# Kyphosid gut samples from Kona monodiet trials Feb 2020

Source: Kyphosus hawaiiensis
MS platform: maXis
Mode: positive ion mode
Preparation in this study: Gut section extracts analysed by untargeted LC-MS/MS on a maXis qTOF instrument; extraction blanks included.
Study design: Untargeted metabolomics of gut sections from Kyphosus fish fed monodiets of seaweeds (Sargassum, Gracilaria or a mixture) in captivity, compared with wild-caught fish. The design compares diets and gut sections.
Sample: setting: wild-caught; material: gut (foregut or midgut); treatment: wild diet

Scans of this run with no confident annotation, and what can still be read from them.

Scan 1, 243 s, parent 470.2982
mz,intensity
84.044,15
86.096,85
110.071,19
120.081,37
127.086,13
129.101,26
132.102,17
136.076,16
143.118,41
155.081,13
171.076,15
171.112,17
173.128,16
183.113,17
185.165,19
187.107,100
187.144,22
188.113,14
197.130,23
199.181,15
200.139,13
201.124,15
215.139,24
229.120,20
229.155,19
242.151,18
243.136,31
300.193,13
Ion formula probably C22H40N5O6+. This spectrum alone may not be enough to confirm it. (p = 0.59)

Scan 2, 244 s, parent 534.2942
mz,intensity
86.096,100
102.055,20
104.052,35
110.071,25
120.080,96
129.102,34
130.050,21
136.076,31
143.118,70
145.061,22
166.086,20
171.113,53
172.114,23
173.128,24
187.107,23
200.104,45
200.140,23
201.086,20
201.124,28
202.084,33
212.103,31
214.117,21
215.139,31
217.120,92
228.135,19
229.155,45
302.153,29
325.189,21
Low-mass fragments fit 143.118 C7H15N2O+, 136.076 C8H10NO+, 130.050 C5H8NO3+, 120.080 C8H10N+, 110.071 C5H8N3+, 102.055 C4H8NO2+, 86.096 C5H12N+. Commonly read as 136.076 (tyrosine immonium), 120.080 (phenylalanine immonium), 110.071 (histidine immonium), though other structures fit. Formula: undetermined. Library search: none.

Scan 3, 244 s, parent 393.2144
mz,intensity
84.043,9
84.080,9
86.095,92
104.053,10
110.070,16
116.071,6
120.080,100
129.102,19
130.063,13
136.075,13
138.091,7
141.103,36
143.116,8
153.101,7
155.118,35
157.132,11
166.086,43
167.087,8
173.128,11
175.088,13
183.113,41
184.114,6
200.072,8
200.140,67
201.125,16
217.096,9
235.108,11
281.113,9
Fragment formulas: 166.086 C9H12NO2+, 120.080 C8H10N+, 86.095 C5H12N+. Tentatively Leu-Asn-Phe, CC(C)CC(N)C(=O)NC(CC(N)=O)C(=O)NC(Cc1ccccc1)C(=O)O or a related isomer (C19H28N4O5, [M+H]+). Class: Polypeptides. (p = 0.52)
